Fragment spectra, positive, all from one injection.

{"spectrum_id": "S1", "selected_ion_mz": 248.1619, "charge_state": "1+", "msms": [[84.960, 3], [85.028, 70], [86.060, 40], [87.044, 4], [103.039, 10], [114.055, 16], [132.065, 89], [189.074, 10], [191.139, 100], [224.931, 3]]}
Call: Small ions: 132.065 C5H10NO3+, 114.055 C5H8NO2+, 103.039 C4H7O3+, 86.060 C4H8NO+, 85.028 C4H5O2+. RT 0.4 min.

{"spectrum_id": "S2", "selected_ion_mz": 314.0915, "charge_state": "1+", "msms": [[97.028, 46, "C5H5O2+"], [136.062, 100, "C5H6N5+ protonated adenine"], [137.046, 43, "C5H5N4O+ (loss of C6H11NO3S)"], [143.016, 5, "C6H7O2S+ (loss of C5H9N5O2)"], [163.130, 2], [164.056, 5, "C6H6N5O+ (loss of C5H10O3S)"], [178.073, 3], [179.037, 2], [243.901, 2], [296.080, 4, "C11H14N5O3S+ (loss of H2O)"], [314.091, 12, "C11H16N5O4S+ (precursor)"]]}
Call: Likely 5'-Deoxy-5'-(methylsulfinyl)adenosine, C[S+]([O-])CC1OC(n2cnc3c(N)ncnc32)C(O)C1O (C11H15N5O4S, [M+H]+). Estimated probability 0.70. RT 0.4 min.
Chance of each structure for C11H15N5O4S [M+H]+: 5'-Deoxy-5'-(methylsulfinyl)adenosine, C[S+]([O-])CC1OC(n2cnc3c(N)ncnc32)C(O)C1O: 0.70; not listed: 0.30

{"spectrum_id": "S3", "selected_ion_mz": 410.1646, "charge_state": "1+", "msms": [[85.078, 1], [188.054, 10, "C6H7N5NaO+"], [202.068, 1, "C6H13NNaO5+"], [202.907, 1], [229.067, 1], [242.163, 1], [260.111, 1], [276.277, 1], [278.122, 28, "C10H17N5NaO3+ (loss of C5H8O4)"], [284.786, 1], [333.178, 1], [410.164, 100, "C15H25N5NaO7+ (precursor)"]]}
Call: Ion C15H25N5NaO7+, likely [M+Na]+ of C15H25N5O7; structure open. This ion alone may not settle the call. Estimated probability 0.72. RT 0.4 min.

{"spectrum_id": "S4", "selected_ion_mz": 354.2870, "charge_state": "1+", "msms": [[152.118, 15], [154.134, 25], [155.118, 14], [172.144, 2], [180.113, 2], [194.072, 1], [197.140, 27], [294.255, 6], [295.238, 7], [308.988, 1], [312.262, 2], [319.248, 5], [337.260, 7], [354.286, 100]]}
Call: Neutral losses: NH3 to 337.260. Tentative formulas, best first: C18H36N5O2+ (87% of fragment height). Top candidate: [M+H]+ of C18H35N5O2. Under C18H36N5O2+: fragments: 337.260 C18H33N4O2+, 319.248 C18H31N4O+, 295.238 C17H31N2O2+, 294.255 C17H32N3O+, 197.140 C9H17N4O+, 180.113 C9H14N3O+, 172.144 C8H18N3O+, 155.118 C8H15N2O+, 154.134 C8H16N3+, 152.118 C8H14N3+. RT 3.3 min.

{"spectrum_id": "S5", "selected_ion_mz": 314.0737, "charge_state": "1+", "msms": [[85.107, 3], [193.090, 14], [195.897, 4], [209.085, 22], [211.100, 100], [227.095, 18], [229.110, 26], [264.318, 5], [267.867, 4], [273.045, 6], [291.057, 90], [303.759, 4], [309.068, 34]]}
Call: Likely calcium adduct ion: CaC12H20NO4S+. Estimated probability 0.52. RT 3.5 min.

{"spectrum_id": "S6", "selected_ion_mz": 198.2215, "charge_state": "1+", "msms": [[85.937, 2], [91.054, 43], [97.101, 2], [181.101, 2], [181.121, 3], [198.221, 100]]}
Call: Best ion formula, uncertain: C13H28N+. RT 3.8 min.

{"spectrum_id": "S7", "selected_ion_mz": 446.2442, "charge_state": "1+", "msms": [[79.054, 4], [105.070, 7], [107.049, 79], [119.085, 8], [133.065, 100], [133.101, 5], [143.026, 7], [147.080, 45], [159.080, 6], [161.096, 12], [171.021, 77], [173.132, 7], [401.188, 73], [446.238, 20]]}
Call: Small ions: 173.132 C13H17+, 133.101 C10H13+, 119.085 C9H11+, 107.049 C7H7O+, 105.070 C8H9+. Tentative formulas, best first: C25H37NO4P+ (98% of fragment height). RT 3.9 min.

{"spectrum_id": "S8", "selected_ion_mz": 346.0441, "charge_state": "1+", "msms": [[91.054, 11, "C7H7+"], [117.070, 11, "C9H9+"], [159.068, 16, "C10H9NO+•"], [179.085, 15, "C14H11+ (loss of C3H6BrNO2)"], [180.094, 9], [210.963, 9], [220.112, 21, "C16H14N+ (loss of CH3BrO2)"], [223.971, 19, "C9H7BrNO+ (loss of C8H10O)"], [232.113, 7, "C17H14N+ (loss of H3BrO2)"], [248.107, 47, "C17H14NO+ (loss of H3BrO)"], [249.115, 100, "C17H15NO+•"], [300.037, 15, "C16H15BrN+ (loss of CH2O2)"], [328.034, 19, "C17H15BrNO+ (loss of H2O)"], [346.043, 10, "C17H17BrNO2+ (precursor)"]]}
Call: Ion C17H17BrNO2+, likely [M+H]+ of C17H16BrNO2; structure open. Estimated probability 0.89. RT 4.3 min.

{"spectrum_id": "S9", "selected_ion_mz": 442.3180, "charge_state": "1+", "msms": [[81.070, 5, "C6H9+"], [95.086, 4], [121.101, 3], [149.132, 3], [152.057, 40, "C5H6N5O+"], [153.041, 4, "C5H5N4O2+"], [164.057, 100, "C6H6N5O+"], [424.307, 73, "C25H38N5O+ (loss of H2O)"]]}
Call: Ion C25H40N5O2+, likely [M+H]+ of C25H39N5O2; structure open. Estimated probability 0.86. RT 4.3 min.

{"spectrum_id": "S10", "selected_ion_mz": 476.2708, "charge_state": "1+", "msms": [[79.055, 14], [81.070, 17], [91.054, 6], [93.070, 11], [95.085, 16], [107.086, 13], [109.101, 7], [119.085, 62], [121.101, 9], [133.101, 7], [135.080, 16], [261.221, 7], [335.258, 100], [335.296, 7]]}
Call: Small ions: 135.080 C9H11O+, 133.101 C10H13+, 121.101 C9H13+, 119.085 C9H11+, 109.101 C8H13+, 107.086 C8H11+, 95.085 C7H11+, 93.070 C7H9+, 91.054 C7H7+, 81.070 C6H9+, 79.055 C6H7+. RT 4.5 min.

{"spectrum_id": "S11", "selected_ion_mz": 244.2272, "charge_state": "1+", "msms": [[81.070, 10, "C6H9+ (loss of C8H21NO2)"], [83.085, 10, "C6H11+ (loss of C8H19NO2)"], [85.101, 19, "C6H13+ (loss of C8H17NO2)"], [95.086, 32, "C7H11+ (loss of C7H19NO2)"], [109.102, 30, "C8H13+ (loss of C6H17NO2)"], [123.117, 6, "C9H15+ (loss of C5H15NO2)"], [163.942, 5], [183.174, 13, "C12H23O+ (loss of C2H7NO)"], [226.180, 14], [226.216, 32, "C14H28NO+ (loss of H2O)"], [227.200, 100, "C14H27O2+ (loss of NH3)"], [244.227, 79, "C14H30NO2+ (precursor)"]]}
Call: [M+H]+ of C14H29NO2; a weak lead is N-lauroylethanolamine, CCCCCCCCCCCC(=O)NCCO or something close to it. Estimated probability 0.51. RT 4.5 min.
Chance of each structure for C14H29NO2 [M+H]+: N-lauroylethanolamine, CCCCCCCCCCCC(=O)NCCO: 0.51; N-(3-hydroxypropyl)undecanamide, CCCCCCCCCCC(=O)NCCCO: 0.11; 2-aminoethyl dodecanoate, CCCCCCCCCCCC(=O)OCCN: 0.05; not listed: 0.33

{"spectrum_id": "S12", "selected_ion_mz": 408.2780, "charge_state": "1+", "msms": [[79.054, 6, "C6H7+"], [81.070, 12, "C6H9+"], [83.086, 6, "C6H11+"], [95.085, 14, "C7H11+"], [105.996, 6, "C2H4NO2S+"], [124.006, 39, "C2H6NO3S+"], [150.022, 11, "C4H8NO3S+"], [154.017, 9, "C3H8NO4S+"], [290.284, 14], [292.300, 9], [302.180, 5], [372.256, 29, "C20H38NO3S+ (loss of 2 H2O)"], [390.267, 100, "C20H40NO4S+ (loss of H2O)"], [408.277, 27, "C20H42NO5S+ (precursor)"]]}
Call: Best ion formula, uncertain: C20H42NO5S+. Estimated probability 0.79. RT 4.6 min.
Chance of each structure for C20H41NO5S [M+H]+: 1-(2-hydroxyethylamino)-1-oxooctadecane-2-sulfonic acid, CCCCCCCCCCCCCCCCC(C(=O)NCCO)S(=O)(=O)O: 0.10; not listed: 0.90

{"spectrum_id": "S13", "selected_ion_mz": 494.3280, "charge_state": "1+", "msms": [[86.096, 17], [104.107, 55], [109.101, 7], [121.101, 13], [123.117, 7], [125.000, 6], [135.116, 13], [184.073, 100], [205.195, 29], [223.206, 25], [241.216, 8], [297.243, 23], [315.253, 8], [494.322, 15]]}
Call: Small ions: 135.116 C10H15+, 123.117 C9H15+, 121.101 C9H13+, 109.101 C8H13+, 104.107 C5H14NO+, 86.096 C5H12N+. Tentative formulas, best first: C31H44NO4+ (94% of fragment height); C28H48NO4S+ (94% of fragment height). RT 4.6 min.

{"spectrum_id": "S14", "selected_ion_mz": 520.3418, "charge_state": "1+", "msms": [[86.096, 10, "C5H12N+"], [125.000, 5, "C2H6O4P+"], [184.073, 100, "C5H15NO4P+"], [236.149, 13], [502.347, 2]]}
Call: Ion C26H51NO7P+, likely [M+H]+ of C26H50NO7P; structure open. Estimated probability 0.93. RT 4.7 min.

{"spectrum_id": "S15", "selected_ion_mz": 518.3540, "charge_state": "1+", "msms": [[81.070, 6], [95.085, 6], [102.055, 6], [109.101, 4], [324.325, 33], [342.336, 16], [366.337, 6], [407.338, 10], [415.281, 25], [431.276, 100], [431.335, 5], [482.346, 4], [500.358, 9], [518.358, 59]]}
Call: Small ions: 102.055 C4H8NO2+, 95.085 C7H11+, 81.070 C6H9+. RT 4.7 min.

{"spectrum_id": "S16", "selected_ion_mz": 518.3214, "charge_state": "1+", "msms": [[81.070, 3], [83.086, 5, "C6H11+"], [85.101, 6, "C6H13+"], [86.096, 29, "C5H12N+"], [95.085, 8, "C7H11+"], [97.101, 3], [104.107, 4], [109.101, 4], [146.982, 100, "C2H5NaO4P+"], [257.246, 3], [313.273, 54, "C19H37O3+"], [431.276, 10], [459.248, 68, "C21H41NaO7P+ (loss of C3H9N)"], [518.321, 31, "C24H50NNaO7P+ (precursor)"]]}
Call: Likely the lipid LPC 16:0 (C24H50NO7P, [M+Na]+). Estimated probability 0.71. RT 4.8 min.

{"spectrum_id": "S17", "selected_ion_mz": 430.2964, "charge_state": "1+", "msms": [[133.065, 31], [148.103, 2], [152.161, 2], [158.044, 28, "C5H5N5Na+"], [241.017, 2], [251.128, 4, "C15H15N4+ (loss of C10H22NNa)"], [430.294, 100, "C25H37N5Na+ (precursor)"]]}
Call: Best ion formula, uncertain: C25H37N5Na+. This ion alone may not settle the call. Estimated probability 0.71. RT 5.0 min.

{"spectrum_id": "S18", "selected_ion_mz": 538.3720, "charge_state": "1+", "msms": [[76.983, 2], [98.886, 3], [109.029, 3], [140.068, 74, "C5H11NNaO2+"], [184.073, 4], [417.297, 100, "C24H42NaO4+ (loss of C4H11NO3)"], [421.296, 4], [435.309, 42], [451.301, 13, "C24H44NaO6+ (loss of C4H9NO)"], [519.273, 4], [538.371, 33, "C28H53NNaO7+ (precursor)"]]}
Call: Best ion formula, uncertain: C28H53NNaO7+. A better scan would help confirm this. Estimated probability 0.75. RT 5.2 min.

{"spectrum_id": "S19", "selected_ion_mz": 522.4005, "charge_state": "1+", "msms": [[75.044, 40, "C3H7O2+"], [81.070, 8, "C6H9+"], [83.086, 62, "C6H11+"], [85.101, 22, "C6H13+"], [93.055, 49, "C3H9O3+"], [95.086, 7, "C7H11+"], [97.101, 100, "C7H13+"], [111.117, 58, "C8H15+"], [114.136, 4], [125.133, 24, "C9H17+"], [139.148, 8, "C10H19+"], [153.164, 5, "C11H21+"], [343.321, 16, "C21H43O3+ (loss of C6H13NO5)"], [435.303, 7]]}
Call: Tentatively the lipid MGMG O-18:1 (C27H52O8, [M+NH4]+). Estimated probability 0.73. RT 5.7 min.

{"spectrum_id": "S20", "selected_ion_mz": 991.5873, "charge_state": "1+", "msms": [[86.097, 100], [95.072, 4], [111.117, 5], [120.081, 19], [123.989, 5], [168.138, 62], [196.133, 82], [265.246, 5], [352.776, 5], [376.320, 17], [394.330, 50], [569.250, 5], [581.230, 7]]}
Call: Small ions: 168.138 C10H18NO+, 120.081 C8H10N+, 86.097 C5H12N+. RT 6.0 min.

{"spectrum_id": "S21", "selected_ion_mz": 631.4902, "charge_state": "1+", "msms": [[84.045, 37, "C4H6NO+"], [96.044, 34, "C5H6NO+"], [98.060, 6, "C5H8NO+"], [99.045, 5, "C5H7O2+"], [126.055, 45, "C6H8NO2+"], [144.066, 100, "C6H10NO3+"], [226.216, 9, "C14H28NO+"], [292.227, 17, "C18H30NO2+"], [304.228, 10, "C19H30NO2+"], [310.238, 26, "C18H32NO3+"], [322.237, 35, "C19H32NO3+"], [352.249, 10], [370.259, 21, "C20H36NO5+"], [613.477, 9, "C34H65N2O7+ (loss of H2O)"]]}
Call: Ion C34H67N2O8+, likely [M+H]+ of C34H66N2O8; structure open. Estimated probability 0.86. RT 6.7 min.
Chance of each structure for C34H66N2O8 [M+H]+: CCCCCCCCCCCC(O)CC(=O)NC(C=O)C(NC(=O)CC(O)CCCCCCCCCCC)C(O)C(O)CO: 0.15; CCCCCCCCCCCC(O)CC(=O)NC1C(O)OC(CO)C(O)C1NC(=O)CC(O)CCCCCCCCCCC (in silico): 0.06; not listed: 0.79

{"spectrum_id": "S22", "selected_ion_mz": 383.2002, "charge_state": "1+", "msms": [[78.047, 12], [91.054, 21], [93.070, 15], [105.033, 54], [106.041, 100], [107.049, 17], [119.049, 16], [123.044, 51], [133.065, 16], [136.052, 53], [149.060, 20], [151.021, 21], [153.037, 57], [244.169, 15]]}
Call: Tentative formulas, best first: C19H31N2O4S+ (100% of fragment height). Top candidate: [M+H]+ of C19H30N2O4S. Under C19H31N2O4S+: main product ions: 244.169 C16H22NO+, 153.037 C8H9OS+, 151.021 C8H7OS+, 149.060 C9H9O2+, 133.065 C9H9O+, 123.044 C7H7O2+, 119.049 C8H7O+, 107.049 C7H7O+, 105.033 C7H5O+, 93.070 C7H9+, 91.054 C7H7+. RT 7.2 min.

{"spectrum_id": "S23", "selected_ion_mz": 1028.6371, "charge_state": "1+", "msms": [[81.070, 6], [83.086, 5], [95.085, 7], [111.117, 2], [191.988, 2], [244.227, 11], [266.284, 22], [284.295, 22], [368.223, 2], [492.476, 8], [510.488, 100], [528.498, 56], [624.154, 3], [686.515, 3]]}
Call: Small ions: 95.085 C7H11+, 83.086 C6H11+, 81.070 C6H9+. RT 7.4 min.

{"spectrum_id": "S24", "selected_ion_mz": 459.3253, "charge_state": "1+", "msms": [[81.070, 33, "C6H9+"], [93.070, 73, "C7H9+"], [95.049, 81, "C6H7O+"], [95.085, 43, "C7H11+"], [105.070, 74, "C8H9+"], [107.085, 65, "C8H11+"], [119.085, 98, "C9H11+"], [121.101, 48, "C9H13+"], [133.101, 75, "C10H13+"], [143.086, 40, "C11H11+"], [145.101, 100, "C11H13+"], [147.116, 33, "C11H15+"], [157.101, 76, "C12H13+"], [159.117, 49, "C12H15+"]]}
Call: Best ion formula, uncertain: C32H43O2+. Estimated probability 0.75. RT 7.6 min.
Chance of each structure for C32H42O2 [M+H]+: CC(C=CC=C(C)C=CC=O)=CC=CC=C(C)C=CC=C(C)C=CC1=C(C)CC(O)CC1(C)C: 0.18; not listed: 0.82

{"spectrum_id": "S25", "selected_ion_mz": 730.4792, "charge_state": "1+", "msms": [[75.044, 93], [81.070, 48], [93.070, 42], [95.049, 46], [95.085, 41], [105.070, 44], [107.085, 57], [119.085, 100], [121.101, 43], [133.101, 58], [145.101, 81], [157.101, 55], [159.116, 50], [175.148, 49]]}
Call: Small ions: 159.116 C12H15+, 157.101 C12H13+, 145.101 C11H13+, 133.101 C10H13+, 121.101 C9H13+, 119.085 C9H11+, 107.085 C8H11+, 105.070 C8H9+, 95.085 C7H11+, 95.049 C6H7O+, 93.070 C7H9+, 81.070 C6H9+, 75.044 C3H7O2+. Tentative formulas, best first: C42H69NO7P+ (100% of fragment height). RT 7.8 min.

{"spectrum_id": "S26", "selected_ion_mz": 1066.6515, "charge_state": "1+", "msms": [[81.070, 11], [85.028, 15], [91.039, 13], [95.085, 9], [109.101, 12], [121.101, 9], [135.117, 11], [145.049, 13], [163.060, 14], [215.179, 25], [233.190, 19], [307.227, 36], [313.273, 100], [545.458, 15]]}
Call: Small ions: 135.117 C10H15+, 121.101 C9H13+, 109.101 C8H13+, 95.085 C7H11+, 91.039 C3H7O3+, 85.028 C4H5O2+, 81.070 C6H9+. RT 8.1 min.

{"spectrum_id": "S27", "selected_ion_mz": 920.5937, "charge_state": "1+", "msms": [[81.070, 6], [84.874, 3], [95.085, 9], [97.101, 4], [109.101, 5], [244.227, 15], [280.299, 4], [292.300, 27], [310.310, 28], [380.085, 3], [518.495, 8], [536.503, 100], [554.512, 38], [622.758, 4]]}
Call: Small ions: 109.101 C8H13+, 95.085 C7H11+, 81.070 C6H9+. RT 8.4 min.

{"spectrum_id": "S28", "selected_ion_mz": 621.4879, "charge_state": "1+", "msms": [[81.070, 9, "C6H9+"], [83.085, 5, "C6H11+"], [95.085, 14, "C7H11+"], [97.101, 7, "C7H13+"], [109.101, 6, "C8H13+"], [124.006, 31, "C2H6NO3S+"], [252.231, 5, "C16H30NO+"], [252.268, 11, "C17H34N+"], [334.241, 100, "C17H36NO3S+"], [352.252, 69, "C17H38NO4S+"], [415.673, 5], [568.440, 40, "C33H62NO4S+ (loss of 2 H2O + NH3)"], [586.449, 55, "C33H64NO5S+ (loss of H2O + NH3)"]]}
Call: [M+NH4]+ of C33H65NO6S; a weak lead is CCCCCCCCC=CCCCCC(O)C(=O)NC(CS(=O)(=O)O)C(O)CCCCCCCCCCCCCC or something close to it. Estimated probability 0.59. RT 8.6 min.
Chance of each structure for C33H65NO6S [M+NH4]+: CCCCCCCCC=CCCCCC(O)C(=O)NC(CS(=O)(=O)O)C(O)CCCCCCCCCCCCCC: 0.59; not listed: 0.41

{"spectrum_id": "S29", "selected_ion_mz": 586.4468, "charge_state": "1+", "msms": [[81.070, 19, "C6H9+"], [83.086, 8, "C6H11+"], [95.085, 22, "C7H11+"], [109.101, 13, "C8H13+"], [119.086, 6, "C9H11+"], [123.117, 7, "C9H15+"], [124.006, 40, "C2H6NO3S+"], [133.065, 10, "C9H9O+"], [134.068, 7], [252.268, 8, "C17H34N+"], [334.241, 100, "C17H36NO3S+"], [352.251, 73, "C17H38NO4S+"], [568.439, 40, "C33H62NO4S+ (loss of H2O)"], [586.450, 13, "C33H64NO5S+ (precursor)"]]}
Call: Ion C33H64NO5S+, likely [M+H]+ of C33H63NO5S; structure open. Class: Fatty Acyls. Estimated probability 0.73. RT 8.7 min.
Chance of each structure for C33H63NO5S [M+H]+: CCCC=CCC=CCCCCCCCC(=O)NC(CS(=O)(=O)O)C(O)CCCCCCCCCCCCCC: 0.30; not listed: 0.70

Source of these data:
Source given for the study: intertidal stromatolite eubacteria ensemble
MS platform: Q Exactive
Preparation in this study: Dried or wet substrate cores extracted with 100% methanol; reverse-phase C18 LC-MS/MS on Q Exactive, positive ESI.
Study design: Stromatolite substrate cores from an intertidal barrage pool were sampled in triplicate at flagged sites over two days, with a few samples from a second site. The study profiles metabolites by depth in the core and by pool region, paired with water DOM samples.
Sample metadata: core depth: top; time: day 1; setting: Lower of pool; extract: methanol (100%); method: C18 reverse phase, positive ESI, Q Exactive; material: stromatolite substrate core
Study: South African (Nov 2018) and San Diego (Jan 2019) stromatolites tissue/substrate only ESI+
